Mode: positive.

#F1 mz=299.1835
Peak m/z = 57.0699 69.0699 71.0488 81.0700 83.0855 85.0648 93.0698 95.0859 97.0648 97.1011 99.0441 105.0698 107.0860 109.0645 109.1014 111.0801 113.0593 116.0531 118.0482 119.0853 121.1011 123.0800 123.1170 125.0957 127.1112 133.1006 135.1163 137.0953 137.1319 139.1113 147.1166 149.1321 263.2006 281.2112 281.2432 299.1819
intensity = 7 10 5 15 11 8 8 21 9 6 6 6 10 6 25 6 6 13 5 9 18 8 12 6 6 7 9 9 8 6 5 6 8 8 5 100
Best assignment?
Ion formula probably C14H28NaO5+. This ion alone may not settle the call. Estimated probability 0.60. Retention time: 6.4 min.
Assigned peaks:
  299.1819: C14H28NaO5+ precursor
  149.1321: C11H17+
  147.1166: C11H15+
  139.1113: C9H15O+
  137.1319: C10H17+
  137.0953: C9H13O+
  135.1163: C10H15+
  133.1006: C10H13+
  127.1112: C8H15O+
  125.0957: C8H13O+
  123.1170: C9H15+
  123.0800: C8H11O+
  121.1011: C9H13+
  119.0853: C9H11+
  113.0593: C6H9O2+
  111.0801: C7H11O+
  109.1014: C8H13+
  109.0645: C7H9O+
  107.0860: C8H11+
  105.0698: C8H9+
  99.0441: C5H7O2+
  97.1011: C7H13+
  97.0648: C6H9O+
  95.0859: C7H11+
  93.0698: C7H9+
  85.0648: C5H9O+
  83.0855: C6H11+
  81.0700: C6H9+
  71.0488: C4H7O+
  69.0699: C5H9+
  57.0699: C4H9+

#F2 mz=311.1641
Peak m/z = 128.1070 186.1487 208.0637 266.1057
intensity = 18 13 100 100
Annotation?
Neutral losses: C2H7N to 266.1057. Fragments with one fitting formula: 128.1070 C7H14NO+. Formula candidates: C14H24N4O2P+ (score 0.40, explains 100%). Retention time: 1.8 min.

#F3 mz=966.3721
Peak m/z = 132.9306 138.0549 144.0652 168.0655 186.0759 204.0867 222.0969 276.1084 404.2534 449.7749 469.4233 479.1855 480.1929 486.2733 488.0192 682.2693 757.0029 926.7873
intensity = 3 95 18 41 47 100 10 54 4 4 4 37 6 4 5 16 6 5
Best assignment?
Fragments with one fitting formula: 168.0655 C8H10NO3+, 144.0652 C6H10NO3+, 138.0549 C7H8NO2+. Retention time: 2.5 min.

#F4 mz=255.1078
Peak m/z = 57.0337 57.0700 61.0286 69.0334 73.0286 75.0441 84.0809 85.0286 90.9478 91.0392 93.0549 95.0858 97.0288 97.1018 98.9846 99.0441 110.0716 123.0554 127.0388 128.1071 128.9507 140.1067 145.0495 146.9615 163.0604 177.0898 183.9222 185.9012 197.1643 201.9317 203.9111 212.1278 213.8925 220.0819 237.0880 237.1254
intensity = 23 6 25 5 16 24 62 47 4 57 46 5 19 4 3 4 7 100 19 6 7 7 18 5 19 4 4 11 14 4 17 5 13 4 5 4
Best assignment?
Neutral losses: C6H10O5 to 93.0549, C6H12O6 to 75.0441. Fragments with one fitting formula: 163.0604 C6H11O5+, 128.1071 C7H14NO+, 123.0554 C6H7N2O+, 110.0716 C5H8N3+, 93.0549 C3H9O3+, 91.0392 C3H7O3+, 84.0809 C5H10N+, 75.0441 C3H7O2+, 73.0286 C3H5O2+, 61.0286 C2H5O2+, 57.0700 C4H9+, 57.0337 C3H5O+. Retention time: 0.9 min.

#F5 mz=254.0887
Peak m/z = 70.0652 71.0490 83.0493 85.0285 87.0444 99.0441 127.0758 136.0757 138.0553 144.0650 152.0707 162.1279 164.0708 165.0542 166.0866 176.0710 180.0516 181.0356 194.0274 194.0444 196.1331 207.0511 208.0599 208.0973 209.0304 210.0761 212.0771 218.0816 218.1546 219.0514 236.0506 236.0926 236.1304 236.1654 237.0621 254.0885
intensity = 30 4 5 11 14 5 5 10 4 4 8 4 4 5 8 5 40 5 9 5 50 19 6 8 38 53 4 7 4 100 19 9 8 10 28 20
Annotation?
Ion C9H12N5O4+, likely [M+H]+ of C9H11N5O4; structure open. Estimated probability 0.74. Retention time: 2.5 min.
Assigned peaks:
  254.0885: C9H12N5O4+ precursor
  237.0621: C9H9N4O4+
  219.0514: C9H7N4O3+
  209.0304: C7H5N4O4+
  207.0511: C8H7N4O3+
  181.0356: C6H5N4O3+
  180.0516: C6H6N5O2+
  99.0441: C5H7O2+
  87.0444: C4H7O2+
  85.0285: C4H5O2+
  83.0493: C5H7O+
  70.0652: C4H8N+

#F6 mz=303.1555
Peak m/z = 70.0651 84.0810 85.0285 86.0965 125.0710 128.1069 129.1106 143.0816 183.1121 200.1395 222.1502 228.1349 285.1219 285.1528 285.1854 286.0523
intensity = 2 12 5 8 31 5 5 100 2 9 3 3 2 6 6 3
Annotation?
Ion formula probably C13H23N2O6+. Class: Carboxylic acids and derivatives. Estimated probability 0.60. Retention time: 2.3 min.
Assigned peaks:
  143.0816: C6H11N2O2+
  128.1069: C7H14NO+
  125.0710: C6H9N2O+
  86.0965: C5H12N+
  85.0285: C4H5O2+
  84.0810: C5H10N+

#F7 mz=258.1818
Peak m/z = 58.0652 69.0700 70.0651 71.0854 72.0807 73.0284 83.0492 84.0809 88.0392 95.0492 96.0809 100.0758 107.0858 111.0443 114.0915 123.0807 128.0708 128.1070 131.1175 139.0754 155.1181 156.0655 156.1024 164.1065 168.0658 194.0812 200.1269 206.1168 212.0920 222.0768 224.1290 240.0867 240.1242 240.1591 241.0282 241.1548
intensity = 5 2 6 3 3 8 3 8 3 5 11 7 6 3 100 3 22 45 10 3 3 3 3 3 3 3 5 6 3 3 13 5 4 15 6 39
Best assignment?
Ion formula C12H24N3O3+; adduct and structure open. A better scan would help confirm this. Estimated probability 0.90. Retention time: 2.6 min.
Assigned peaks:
  241.1548: C12H21N2O3+
  131.1175: C6H15N2O+
  128.1070: C7H14NO+
  128.0708: C6H10NO2+
  114.0915: C6H12NO+
  107.0858: C8H11+
  100.0758: C5H10NO+
  96.0809: C6H10N+
  95.0492: C6H7O+
  84.0809: C5H10N+
  73.0284: C3H5O2+
  70.0651: C4H8N+
  58.0652: C3H8N+

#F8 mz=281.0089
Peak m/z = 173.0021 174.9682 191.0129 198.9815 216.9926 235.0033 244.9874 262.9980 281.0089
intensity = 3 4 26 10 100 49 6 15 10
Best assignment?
Neutral losses: H2O to 262.9980, CH2O2 to 235.0033, CH2O2 + H2O to 216.9926. Retention time: 0.8 min.

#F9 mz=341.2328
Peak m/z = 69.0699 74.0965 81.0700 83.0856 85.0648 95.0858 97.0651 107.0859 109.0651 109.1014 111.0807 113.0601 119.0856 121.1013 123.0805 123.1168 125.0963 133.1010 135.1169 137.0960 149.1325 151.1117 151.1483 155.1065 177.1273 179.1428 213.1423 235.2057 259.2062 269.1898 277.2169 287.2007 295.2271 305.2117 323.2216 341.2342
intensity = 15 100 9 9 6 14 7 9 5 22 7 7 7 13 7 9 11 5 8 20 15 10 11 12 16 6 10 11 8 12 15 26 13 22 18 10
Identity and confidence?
Ion C19H33O5+, likely [M+H]+ of C19H32O5; structure open. Estimated probability 0.79. Retention time: 6.5 min.
Assigned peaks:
  341.2342: C19H33O5+ precursor
  323.2216: C19H31O4+
  305.2117: C19H29O3+
  295.2271: C18H31O3+
  287.2007: C19H27O2+
  277.2169: C18H29O2+
  269.1898: C19H25O+
  259.2062: C18H27O+
  235.2057: C16H27O+
  179.1428: C12H19O+
  177.1273: C12H17O+
  155.1065: C9H15O2+
  151.1483: C11H19+
  151.1117: C10H15O+
  149.1325: C11H17+
  137.0960: C9H13O+
  135.1169: C10H15+
  133.1010: C10H13+
  125.0963: C8H13O+
  123.1168: C9H15+
  123.0805: C8H11O+
  121.1013: C9H13+
  119.0856: C9H11+
  113.0601: C6H9O2+
  111.0807: C7H11O+
  109.1014: C8H13+
  109.0651: C7H9O+
  107.0859: C8H11+
  97.0651: C6H9O+
  95.0858: C7H11+
  85.0648: C5H9O+
  83.0856: C6H11+
  81.0700: C6H9+
  69.0699: C5H9+

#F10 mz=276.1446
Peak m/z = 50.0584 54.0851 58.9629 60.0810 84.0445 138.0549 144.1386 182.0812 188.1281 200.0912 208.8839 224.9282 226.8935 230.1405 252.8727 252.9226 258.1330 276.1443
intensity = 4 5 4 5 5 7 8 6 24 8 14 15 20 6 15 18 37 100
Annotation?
Ion formula probably C12H22NO6+. Estimated probability 0.81. Retention time: 1.0 min.
Assigned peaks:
  276.1443: C12H22NO6+ precursor
  258.1330: C12H20NO5+
  200.0912: C9H14NO4+
  188.1281: C9H18NO3+
  182.0812: C9H12NO3+
  144.1386: C8H18NO+
  138.0549: C7H8NO2+
  84.0445: C4H6NO+
  60.0810: C3H10N+
Chance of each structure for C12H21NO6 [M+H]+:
  14% CC(=O)NC(C(O)C(O)CO)C1(C(=O)O)CCCC1
  86% not listed

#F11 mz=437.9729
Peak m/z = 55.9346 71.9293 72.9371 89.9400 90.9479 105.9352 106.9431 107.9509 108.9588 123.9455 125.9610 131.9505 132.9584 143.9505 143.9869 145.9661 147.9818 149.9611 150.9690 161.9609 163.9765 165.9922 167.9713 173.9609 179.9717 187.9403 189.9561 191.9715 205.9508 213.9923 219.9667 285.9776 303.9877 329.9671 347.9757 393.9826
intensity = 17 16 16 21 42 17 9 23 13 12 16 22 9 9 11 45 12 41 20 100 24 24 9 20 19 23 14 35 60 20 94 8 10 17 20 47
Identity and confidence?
Likely inorganic or metal-containing ion. Estimated probability 0.80. Retention time: 1.6 min.

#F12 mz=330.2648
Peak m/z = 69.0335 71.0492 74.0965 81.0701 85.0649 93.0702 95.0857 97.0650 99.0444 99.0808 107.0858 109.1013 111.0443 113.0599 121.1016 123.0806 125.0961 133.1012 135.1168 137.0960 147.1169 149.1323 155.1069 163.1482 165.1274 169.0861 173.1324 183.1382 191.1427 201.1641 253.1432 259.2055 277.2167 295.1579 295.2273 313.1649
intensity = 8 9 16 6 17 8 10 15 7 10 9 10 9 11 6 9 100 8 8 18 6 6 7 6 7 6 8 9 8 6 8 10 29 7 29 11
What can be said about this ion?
Ion C18H36NO4+, likely [M+NH4]+ of C18H32O4; structure open. Estimated probability 0.90. Retention time: 5.2 min.
Assigned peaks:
  295.2273: C18H31O3+
  277.2167: C18H29O2+
  259.2055: C18H27O+
  201.1641: C15H21+
  183.1382: C11H19O2+
  173.1324: C13H17+
  169.0861: C9H13O3+
  165.1274: C11H17O+
  163.1482: C12H19+
  155.1069: C9H15O2+
  149.1323: C11H17+
  147.1169: C11H15+
  137.0960: C9H13O+
  135.1168: C10H15+
  133.1012: C10H13+
  125.0961: C8H13O+
  123.0806: C8H11O+
  121.1016: C9H13+
  113.0599: C6H9O2+
  111.0443: C6H7O2+
  109.1013: C8H13+
  107.0858: C8H11+
  99.0808: C6H11O+
  99.0444: C5H7O2+
  97.0650: C6H9O+
  95.0857: C7H11+
  93.0702: C7H9+
  85.0649: C5H9O+
  81.0701: C6H9+
  71.0492: C4H7O+
  69.0335: C4H5O+

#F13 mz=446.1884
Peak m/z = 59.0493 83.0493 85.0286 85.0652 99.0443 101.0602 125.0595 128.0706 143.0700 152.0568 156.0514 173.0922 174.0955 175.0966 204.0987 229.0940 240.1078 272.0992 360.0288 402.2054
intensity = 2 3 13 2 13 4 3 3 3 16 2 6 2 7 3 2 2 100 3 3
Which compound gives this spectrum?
Fragments with one fitting formula: 173.0922 C7H13N2O3+, 99.0443 C5H7O2+, 85.0286 C4H5O2+. Formula candidates: C17H28N5O9+ (score 0.24, explains 90%). Retention time: 2.2 min.

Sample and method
Species named by the depositors: Cyanobacteria
Instrument: Q Exactive
Preparation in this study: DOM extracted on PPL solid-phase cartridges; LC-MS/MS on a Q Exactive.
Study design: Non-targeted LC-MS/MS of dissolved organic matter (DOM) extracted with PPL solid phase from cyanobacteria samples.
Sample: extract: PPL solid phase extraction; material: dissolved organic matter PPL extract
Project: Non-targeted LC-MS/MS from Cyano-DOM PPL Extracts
